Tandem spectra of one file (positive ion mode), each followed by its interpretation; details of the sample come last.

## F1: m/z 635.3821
strong (>30%): 89.0589 [C4H9O2+ (piece *CCOCCO)] 133.0849 481.2575
medium (5-30%): 87.0435 [C4H7O2+] 131.0697 [C6H11O3+] 177.1113 311.1252 [C19H19O4+] 393.2081 428.1199 433.2013
weak (<5%): 56.0708 147.0762 200.8810 203.0702 258.7843 305.7784 409.1746 461.2354
Interpretation: [M+H]+ of C28H58O15, probably HO-PEG14-OH, OCCOCCOCCOCCOCCOCCOCCOCCOCCOCCOCCOCCOCCOCCO. Likely class: Organooxygen compounds. This scan alone may not settle the call. Estimated probability 0.77. Retention 6.0 min.
Candidates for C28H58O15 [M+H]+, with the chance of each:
- HO-PEG14-OH, OCCOCCOCCOCCOCCOCCOCCOCCOCCOCCOCCOCCOCCOCCO (0.77)
- none of these (0.23)

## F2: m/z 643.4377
strong (>30%): 643.4360 [precursor]
medium (5-30%): 347.1660 [C14H28NaO8+]
weak (<5%): 348.1678
Interpretation: C33H64NaO10+; most likely C33H64O10 as [M+Na]+. No structure assigned. This ion alone may not settle the call. Estimated probability 0.79. Retention 10.4 min.

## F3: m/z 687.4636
strong (>30%): 687.4620 [precursor]
medium (5-30%): 391.1913 [C16H32NaO9+]
weak (<5%): 66.9039 71.9101 102.9528 116.1140 175.9478 189.0015 199.8019 230.9187 232.7986 314.2131 380.1354 392.1918 515.7481 614.9395 625.7923 662.8915
Interpretation: Tentative composition C35H68NaO11+. This ion alone may not settle the call. Estimated probability 0.70. Retention 10.4 min.

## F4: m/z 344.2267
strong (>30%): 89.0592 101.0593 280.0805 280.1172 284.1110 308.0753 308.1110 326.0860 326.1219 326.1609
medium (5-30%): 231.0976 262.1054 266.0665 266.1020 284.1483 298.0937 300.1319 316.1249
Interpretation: Tentative composition C14H34NO8+. Retention 1.8 min.

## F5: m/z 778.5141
strong (>30%): 171.1368 [C10H19O2+] 172.1405
medium (5-30%): 89.0592 [C4H9O2+] 133.0858 349.1795 391.9528 393.2047 437.2329 479.2460 481.2570
Interpretation: [M+NH4]+ of C36H72O16; best candidate, uncertain: CCCCCCCC(=O)OCCOCCOCCOCCOCCOCCOCCOCCOCCOCCOCCOCCOCCOCCO. Likely class: Fatty Acyls. Estimated probability 0.69. Retention 8.3 min.
Candidates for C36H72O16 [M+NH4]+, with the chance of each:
- CCCCCCCC(=O)OCCOCCOCCOCCOCCOCCOCCOCCOCCOCCOCCOCCOCCOCCO (0.69)
- CCCCC(CC)C(=O)OCCOCCOCCOCCOCCOCCOCCOCCOCCOCCOCCOCCOCCOCCO (0.04)
- none of these (0.27)

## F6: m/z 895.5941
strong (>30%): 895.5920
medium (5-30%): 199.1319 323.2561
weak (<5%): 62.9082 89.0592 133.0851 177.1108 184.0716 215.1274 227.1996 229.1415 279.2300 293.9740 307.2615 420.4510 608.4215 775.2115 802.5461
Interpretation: Fragments with one fitting formula: 89.0592 C4H9O2+. Commonly read as 89.0592 (polyethylene glycol unit), though other structures fit. Retention 10.7 min.

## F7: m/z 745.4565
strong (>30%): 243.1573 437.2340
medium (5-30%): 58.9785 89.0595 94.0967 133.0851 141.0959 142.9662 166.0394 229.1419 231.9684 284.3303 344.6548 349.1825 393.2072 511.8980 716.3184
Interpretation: Fragments with one fitting formula: 89.0595 C4H9O2+. Commonly read as 89.0595 (polyethylene glycol unit), though other structures fit. Retention 7.9 min.

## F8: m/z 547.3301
strong (>30%): 89.0590 [C4H9O2+ (piece *CCOCCO)] 133.0851
medium (5-30%): 87.0434 [C4H7O2+] 90.0623 107.0695 [C4H11O3+ (piece *OCCOCCO)] 124.9993 134.0883 169.0253 177.1113
weak (<5%): 131.0695 [C6H11O3+] 511.3224
Interpretation: [M+H]+ of C24H50O13, probably dodecaethylene glycol, OCCOCCOCCOCCOCCOCCOCCOCCOCCOCCOCCOCCO. Likely class: Organooxygen compounds. Estimated probability 0.83. Retention 8.6 min.
Candidates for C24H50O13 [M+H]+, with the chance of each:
- dodecaethylene glycol, OCCOCCOCCOCCOCCOCCOCCOCCOCCOCCOCCOCCO (0.83)
- none of these (0.17)

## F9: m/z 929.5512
strong (>30%): 89.0590 [C4H9O2+] 133.0852
medium (5-30%): 87.0434 [C4H7O2+] 99.0434 [C5H7O2+] 101.0590 [C5H9O2+] 131.0693 [C6H11O3+] 145.0848 [C7H13O3+] 177.1105
weak (<5%): 152.1313 228.9900 275.6999 356.8157 425.6992 430.8333 519.3978 879.1855 883.9847 916.8575
Interpretation: Tentative composition C41H85O22+. Estimated probability 0.61. Retention 4.7 min.

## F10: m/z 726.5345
strong (>30%): 89.0591 [C4H9O2+] 133.0851 726.5283 [precursor]
medium (5-30%): 144.1013 177.1120 245.2252 [C18H29+] 263.2354 [C18H31O+] 448.3003 496.3589
weak (<5%): 81.0694 [C6H9+] 100.1117 125.8721 135.1148 165.1263 [C11H17O+] 227.1985 [C14H27O2+] 354.8851 466.3127 478.3486
Interpretation: Tentative composition C37H76NO12+. The call may need more than this one scan. Estimated probability 0.60. Retention 10.3 min.
Candidates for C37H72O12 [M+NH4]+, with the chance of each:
- CCCCCCCCCCCCCCCCCC(=O)OCCOCCOCCOCCOCCOCCOCCOCCOCCC(=O)O (0.31)
- CCCCCCCCCCCCCCCCCC(=O)OCCOCCOCCOCCOCCOCCOCCOCCOCC(=O)OC (0.05)
- none of these (0.64)

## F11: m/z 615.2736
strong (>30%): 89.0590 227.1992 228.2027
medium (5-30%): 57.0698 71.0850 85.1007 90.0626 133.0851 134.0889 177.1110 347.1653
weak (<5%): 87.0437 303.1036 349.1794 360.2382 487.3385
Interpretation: Fragments with one fitting formula: 89.0590 C4H9O2+, 85.1007 C6H13+, 71.0850 C5H11+, 57.0698 C4H9+. Commonly read as 89.0590 (polyethylene glycol unit), though other structures fit. Retention 9.9 min.

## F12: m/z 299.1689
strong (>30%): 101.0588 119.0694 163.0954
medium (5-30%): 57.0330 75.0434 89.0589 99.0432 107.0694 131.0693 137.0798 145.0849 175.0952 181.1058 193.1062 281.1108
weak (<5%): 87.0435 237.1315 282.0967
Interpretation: Ranked ion formulas (unconfirmed): C12H27O8+ 0.65. The first would be C12H26O8 as [M+H]+. If C12H27O8+: peaks explained: 237.1315 C10H21O6+, 193.1062 C8H17O5+, 181.1058 C7H17O5+, 163.0954 C7H15O4+, 145.0849 C7H13O3+, 137.0798 C5H13O4+, 131.0693 C6H11O3+, 119.0694 C5H11O3+, 107.0694 C4H11O3+, 101.0588 C5H9O2+, 99.0432 C5H7O2+, 89.0589 C4H9O2+, 87.0435 C4H7O2+, 75.0434 C3H7O2+, 57.0330 C3H5O+. Retention 1.5 min.

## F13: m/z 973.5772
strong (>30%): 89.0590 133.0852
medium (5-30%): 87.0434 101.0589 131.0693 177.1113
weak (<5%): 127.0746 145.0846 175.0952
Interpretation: Fragments with one fitting formula: 131.0693 C6H11O3+, 101.0589 C5H9O2+, 89.0590 C4H9O2+, 87.0434 C4H7O2+. Commonly read as 89.0590 (polyethylene glycol unit), though other structures fit. Retention 4.8 min.

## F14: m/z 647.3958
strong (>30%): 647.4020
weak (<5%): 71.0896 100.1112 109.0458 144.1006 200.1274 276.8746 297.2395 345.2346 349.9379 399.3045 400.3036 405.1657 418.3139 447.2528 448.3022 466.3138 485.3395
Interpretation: Fragments with one fitting formula: 144.1006 C7H14NO2+, 100.1112 C6H14N+. Retention 10.1 min.

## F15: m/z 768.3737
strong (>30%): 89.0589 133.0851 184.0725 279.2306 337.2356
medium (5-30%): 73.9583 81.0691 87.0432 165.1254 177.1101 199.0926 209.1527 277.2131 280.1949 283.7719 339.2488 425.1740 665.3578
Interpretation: Fragments with one fitting formula: 89.0589 C4H9O2+, 87.0432 C4H7O2+, 81.0691 C6H9+. Commonly read as 89.0589 (polyethylene glycol unit), though other structures fit. Retention 9.2 min.

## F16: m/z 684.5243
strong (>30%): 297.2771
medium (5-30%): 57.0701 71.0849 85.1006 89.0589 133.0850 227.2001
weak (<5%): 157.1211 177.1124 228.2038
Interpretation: Fragments with one fitting formula: 89.0589 C4H9O2+, 85.1006 C6H13+, 71.0849 C5H11+. Ranked ion formulas (unconfirmed): C35H74NO11+ 0.40. Retention 10.9 min.

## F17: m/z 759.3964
strong (>30%): 759.3942 [precursor]
weak (<5%): 89.0596 [C4H9O2+] 275.1087 [C10H20NaO7+] 319.1348 [C12H24NaO8+] 363.1609 [C14H28NaO9+] 407.1863 [C16H32NaO10+] 451.2140
Interpretation: Tentative composition C32H64NaO18+. This ion alone may not settle the call. Estimated probability 0.51. Retention 4.6 min.

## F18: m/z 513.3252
strong (>30%): 143.1058 [C8H15O2+]
medium (5-30%): 89.0591 [C4H9O2+] 133.0854
Interpretation: [M+H]+ of C24H48O11; best candidate, uncertain: CCCCCC(=O)OCCOCCOCCOCCOCCOCCOCCOCCOCCO. Estimated probability 0.56. Retention 6.9 min.
Candidates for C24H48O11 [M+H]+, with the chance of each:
- CCCCCC(=O)OCCOCCOCCOCCOCCOCCOCCOCCOCCO (0.56)
- none of these (0.44)

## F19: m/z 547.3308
strong (>30%): 89.0590 [C4H9O2+ (piece *CCOCCO)] 133.0852
medium (5-30%): 87.0434 [C4H7O2+] 177.1112
weak (<5%): 90.0624 107.0695 [C4H11O3+ (piece *OCCOCCO)] 131.0697 134.0886
Interpretation: [M+H]+ of C24H50O13, probably dodecaethylene glycol, OCCOCCOCCOCCOCCOCCOCCOCCOCCOCCOCCOCCO. Likely class: Organooxygen compounds. Estimated probability 0.84. Retention 8.1 min.
Candidates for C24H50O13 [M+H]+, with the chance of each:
- dodecaethylene glycol, OCCOCCOCCOCCOCCOCCOCCOCCOCCOCCOCCOCCO (0.84)
- none of these (0.16)

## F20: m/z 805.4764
strong (>30%): 215.1268 [C11H19O4+]
medium (5-30%): 87.0442 [C4H7O2+] 89.0591 [C4H9O2+] 133.0853 241.1416 [C13H21O4+] 259.1527 [C13H23O5+] 303.1801 481.2576
weak (<5%): 347.2048 349.1836 437.2289 525.2819
Interpretation: Tentative composition C37H73O18+. Estimated probability 0.72. Retention 6.3 min.
Candidates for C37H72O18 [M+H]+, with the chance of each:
- O=C(O)CCCCCCCC(=O)OCCOCCOCCOCCOCCOCCOCCOCCOCCOCCOCCOCCOCCOCCO (in silico) (0.16)
- none of these (0.84)

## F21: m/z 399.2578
strong (>30%): 89.0591 [C4H9O2+] 101.0591 [C5H9O2+] 145.0852 [C7H13O3+]
medium (5-30%): 57.0331 [C3H5O+] 59.0487 [C3H7O+] 87.0434 [C4H7O2+] 99.0435 [C5H7O2+] 102.0624 103.0747 [C5H11O2+] 107.0696 [C4H11O3+] 117.0539 [C5H9O3+] 119.0697 [C5H11O3+] 133.0853 146.0886 147.1009 [C7H15O3+] 159.1008 [C8H15O3+] 163.0958 [C7H15O4+] 207.1219 [C9H19O5+ (loss of C9H20O4)]
Interpretation: C18H39O9+; most likely C18H38O9 as [M+H]+. No structure assigned. Estimated probability 0.79. Retention 4.0 min.
Candidates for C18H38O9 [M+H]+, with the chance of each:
- COCCOCCOCCOCCOCCOCCOCCOCCOC (0.14)
- CC(CO)OCCOCC(COCCOC(C)CO)OCCOC(C)CO (0.08)
- OCCOCCCOCC(COCCCOCCO)OCCCOCCO (0.05)
- CC(O)COCCOCC(COCCOCC(C)O)OCCOCC(C)O (0.05)
- 1,2,3-tris[2-(2-methoxyethoxy)ethoxy]propane, COCCOCCOCC(COCCOCCOC)OCCOCCOC (0.04)
- none of these (0.64)

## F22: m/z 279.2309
strong (>30%): 95.0848 [C7H11+ (loss of C11H20O2)] 279.2305 [precursor]
medium (5-30%): 67.0537 [C5H7+] 81.0692 [C6H9+ (loss of C12H22O2)] 109.1004 [C8H13+ (loss of C10H18O2)] 121.1003 [C9H13+ (loss of C9H18O2)] 123.1161 [C9H15+ (loss of C9H16O2)] 135.1160 [C10H15+ (loss of C8H16O2)] 137.1317 [C10H17+ (loss of C8H14O2)] 147.1159 [C11H15+ (loss of C7H16O2)] 149.1317 [C11H17+ (loss of C7H14O2)] 151.1472 [C11H19+ (loss of C7H12O2)] 173.1316 195.1368 [C12H19O2+ (loss of C6H12)] 209.1522 [C13H21O2+ (loss of C5H10)] 223.1681 [C14H23O2+ (loss of C4H8)] 243.2095 [C18H27+ (loss of 2 H2O)] 261.2199 [C18H29O+ (loss of H2O)]
Interpretation: Probably FA 18:3, C18H30O2, as [M+H]+. Estimated probability 0.82. Retention 8.9 min.

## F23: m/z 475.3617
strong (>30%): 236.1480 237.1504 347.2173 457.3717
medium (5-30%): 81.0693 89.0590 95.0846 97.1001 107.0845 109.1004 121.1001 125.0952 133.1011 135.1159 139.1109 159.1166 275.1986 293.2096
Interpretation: Fragments with one fitting formula: 139.1109 C9H15O+, 135.1159 C10H15+, 125.0952 C8H13O+, 121.1001 C9H13+, 109.1004 C8H13+, 107.0845 C8H11+, 97.1001 C7H13+, 95.0846 C7H11+, 89.0590 C4H9O2+, 81.0693 C6H9+. Retention 9.6 min.

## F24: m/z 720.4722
strong (>30%): 199.1317 [C11H19O3+]
medium (5-30%): 89.0590 [C4H9O2+] 133.0851 213.1474 [C12H21O3+] 225.1472 [C13H21O3+] 592.3339
weak (<5%): 87.0433
Interpretation: Tentative composition C33H70NO15+. Estimated probability 0.50. Retention 7.5 min.

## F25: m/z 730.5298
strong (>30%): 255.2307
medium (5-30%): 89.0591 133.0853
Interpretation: Fragments with one fitting formula: 89.0591 C4H9O2+. Retention 10.3 min.

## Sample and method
Source given for the study: environmental samples
MS platform: LTQ Orbitrap Elite
Material: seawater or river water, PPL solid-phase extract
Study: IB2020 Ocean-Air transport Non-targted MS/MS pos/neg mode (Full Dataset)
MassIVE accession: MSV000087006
